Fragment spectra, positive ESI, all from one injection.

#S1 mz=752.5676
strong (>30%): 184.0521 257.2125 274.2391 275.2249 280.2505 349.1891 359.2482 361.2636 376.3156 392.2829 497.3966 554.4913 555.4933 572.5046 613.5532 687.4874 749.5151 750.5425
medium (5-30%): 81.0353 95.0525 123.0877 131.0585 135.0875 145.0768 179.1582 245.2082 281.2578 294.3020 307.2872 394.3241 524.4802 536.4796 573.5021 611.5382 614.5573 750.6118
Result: Ion formula probably C43H78NO9+. Eluted at 564 s.

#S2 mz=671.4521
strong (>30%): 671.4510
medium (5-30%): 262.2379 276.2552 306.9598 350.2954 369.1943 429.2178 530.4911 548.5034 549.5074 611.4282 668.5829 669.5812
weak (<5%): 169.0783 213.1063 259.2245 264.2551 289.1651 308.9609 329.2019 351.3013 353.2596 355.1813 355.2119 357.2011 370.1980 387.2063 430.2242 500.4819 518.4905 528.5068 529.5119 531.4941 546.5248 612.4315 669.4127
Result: Neutral losses: C2H4O2 to 611.4282. Eluted at 540 s.

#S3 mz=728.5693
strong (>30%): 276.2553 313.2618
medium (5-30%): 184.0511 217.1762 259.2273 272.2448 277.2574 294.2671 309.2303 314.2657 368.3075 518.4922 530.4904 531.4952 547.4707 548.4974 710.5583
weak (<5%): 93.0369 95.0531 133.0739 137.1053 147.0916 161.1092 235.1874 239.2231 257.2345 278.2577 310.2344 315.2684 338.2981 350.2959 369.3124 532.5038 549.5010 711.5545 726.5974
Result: A weak lead: HexCer 35:2;O3, C41H77NO9, [M+H]+. Eluted at 556 s.
Fragment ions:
m/z 259.2273 C15H31O3+
m/z 309.2303 C18H31NO3+•
m/z 368.3075 C26H40O+•
m/z 518.4922 C34H64NO2+
m/z 547.4707 C35H63O4+
m/z 710.5583 C41H76NO8+ (H2O lost)

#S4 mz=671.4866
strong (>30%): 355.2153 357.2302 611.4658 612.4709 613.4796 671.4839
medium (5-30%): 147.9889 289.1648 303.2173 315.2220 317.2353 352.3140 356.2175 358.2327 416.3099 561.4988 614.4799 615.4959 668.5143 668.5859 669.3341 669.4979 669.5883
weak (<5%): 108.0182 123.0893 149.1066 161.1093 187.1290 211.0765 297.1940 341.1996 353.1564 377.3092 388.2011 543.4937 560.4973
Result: Ion formula probably C39H68NaO7+. This scan alone may not settle the call. Eluted at 605 s.

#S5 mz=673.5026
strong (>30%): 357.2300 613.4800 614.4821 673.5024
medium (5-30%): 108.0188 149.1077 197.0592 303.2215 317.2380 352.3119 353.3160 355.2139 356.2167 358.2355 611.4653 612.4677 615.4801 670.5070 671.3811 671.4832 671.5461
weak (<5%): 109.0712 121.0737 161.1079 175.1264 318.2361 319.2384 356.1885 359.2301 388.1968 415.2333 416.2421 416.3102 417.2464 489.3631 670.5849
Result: Neutral losses: C2H4O2 to 613.4800. By mass alone: 149.1077 C9H13N2+, 108.0188 C4H2N3O+. Eluted at 607 s.

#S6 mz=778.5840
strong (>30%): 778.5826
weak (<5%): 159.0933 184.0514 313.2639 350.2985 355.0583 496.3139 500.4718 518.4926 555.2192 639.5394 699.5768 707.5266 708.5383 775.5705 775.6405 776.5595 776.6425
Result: Ion formula probably C43H81NNaO9+. Another ion of the same compound would help confirm this. Eluted at 593 s.

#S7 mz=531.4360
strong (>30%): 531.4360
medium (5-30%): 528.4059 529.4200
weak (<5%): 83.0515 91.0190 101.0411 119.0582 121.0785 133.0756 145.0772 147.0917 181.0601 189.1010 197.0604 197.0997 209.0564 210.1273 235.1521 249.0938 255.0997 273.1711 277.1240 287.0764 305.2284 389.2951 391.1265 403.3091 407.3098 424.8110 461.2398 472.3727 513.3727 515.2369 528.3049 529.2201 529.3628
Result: By mass alone: 147.0917 C9H11N2+, 133.0756 C8H9N2+. Eluted at 606 s.

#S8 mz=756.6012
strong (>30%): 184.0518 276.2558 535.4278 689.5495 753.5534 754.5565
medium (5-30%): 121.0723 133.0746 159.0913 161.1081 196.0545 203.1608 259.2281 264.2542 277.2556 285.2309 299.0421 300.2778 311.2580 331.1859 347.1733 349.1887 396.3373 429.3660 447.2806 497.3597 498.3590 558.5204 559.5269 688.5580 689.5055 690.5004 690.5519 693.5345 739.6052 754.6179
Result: Ion formula probably C43H82NO9+. This scan alone may not settle the call. Eluted at 595 s.

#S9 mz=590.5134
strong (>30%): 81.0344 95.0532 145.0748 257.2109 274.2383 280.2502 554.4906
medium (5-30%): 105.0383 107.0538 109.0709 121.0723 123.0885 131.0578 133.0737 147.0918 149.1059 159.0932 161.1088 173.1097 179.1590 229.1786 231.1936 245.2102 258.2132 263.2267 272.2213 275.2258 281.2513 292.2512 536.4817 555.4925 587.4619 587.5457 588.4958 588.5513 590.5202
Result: Neutral losses: 2 H2O to 554.4906, 3 H2O to 536.4817. By mass alone: 147.0918 C9H11N2+. Eluted at 604 s.

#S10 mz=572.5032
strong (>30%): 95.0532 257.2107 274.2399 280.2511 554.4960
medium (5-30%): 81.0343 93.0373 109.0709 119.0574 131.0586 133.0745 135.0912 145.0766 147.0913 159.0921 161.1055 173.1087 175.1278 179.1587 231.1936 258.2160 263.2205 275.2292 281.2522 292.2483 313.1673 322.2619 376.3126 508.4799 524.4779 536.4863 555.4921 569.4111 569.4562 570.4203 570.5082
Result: By mass alone: 159.0921 C10H11N2+, 147.0913 C9H11N2+, 145.0766 C9H9N2+, 135.0912 C8H11N2+. Possible markers: 159.0921 (tryptophan immonium). Eluted at 603 s.

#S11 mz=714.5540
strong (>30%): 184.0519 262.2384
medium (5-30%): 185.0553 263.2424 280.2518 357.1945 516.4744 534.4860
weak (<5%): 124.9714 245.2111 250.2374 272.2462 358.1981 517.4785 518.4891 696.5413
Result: Probably HexCer 34:2;O3, C40H75NO9, as [M+H]+. Eluted at 543 s.
Fragment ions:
m/z 184.0519 C12H8O2+•
m/z 262.2384 C14H32NO3+
m/z 534.4860 C34H64NO3+

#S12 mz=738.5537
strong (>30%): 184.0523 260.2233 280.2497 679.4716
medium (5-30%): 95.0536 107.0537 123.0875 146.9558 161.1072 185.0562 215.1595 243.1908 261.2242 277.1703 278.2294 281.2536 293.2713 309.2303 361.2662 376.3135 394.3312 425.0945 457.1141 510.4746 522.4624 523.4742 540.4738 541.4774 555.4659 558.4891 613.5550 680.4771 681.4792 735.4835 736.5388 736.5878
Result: A weak lead: HexCer 36:4;O3, C42H75NO9, [M+H]+. Eluted at 550 s.

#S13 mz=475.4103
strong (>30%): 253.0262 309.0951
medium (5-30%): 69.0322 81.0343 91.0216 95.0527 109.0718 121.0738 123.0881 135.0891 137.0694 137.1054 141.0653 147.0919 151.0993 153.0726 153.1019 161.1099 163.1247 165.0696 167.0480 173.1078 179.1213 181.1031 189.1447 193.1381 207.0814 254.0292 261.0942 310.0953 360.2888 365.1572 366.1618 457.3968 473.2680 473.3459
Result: By mass alone: 173.1078 C11H13N2+, 153.1019 C8H13N2O+, 147.0919 C9H11N2+, 141.0653 C6H9N2O2+. Eluted at 566 s.

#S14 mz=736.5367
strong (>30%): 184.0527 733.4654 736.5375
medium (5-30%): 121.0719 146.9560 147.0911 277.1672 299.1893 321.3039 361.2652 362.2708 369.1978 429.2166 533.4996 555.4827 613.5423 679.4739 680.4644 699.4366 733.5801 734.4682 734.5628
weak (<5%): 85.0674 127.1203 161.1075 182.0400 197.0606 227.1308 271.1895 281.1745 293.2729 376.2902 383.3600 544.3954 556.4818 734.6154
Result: Ion formula probably C40H75NNaO9+. Another ion of the same compound would help confirm this. Eluted at 543 s.

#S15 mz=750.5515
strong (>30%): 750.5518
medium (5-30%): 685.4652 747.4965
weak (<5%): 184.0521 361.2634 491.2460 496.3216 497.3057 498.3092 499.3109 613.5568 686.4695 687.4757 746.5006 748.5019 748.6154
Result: Ion formula probably C41H77NNaO9+. Another ion of the same compound would help confirm this. Eluted at 555 s.

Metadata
Organism or sample type: Sarcophyton glaucum
Acquired on: maXis
Latitude and longitude as deposited: 7.54 N, 134.47 E
Genotype: clade F
Material: soft coral tissue, dried
Extract: dichloromethane-methanol (1:1)
Method: C18 reverse phase, ESI positive, maXis
Title: Sarcophyton coral samples from Palau
MassIVE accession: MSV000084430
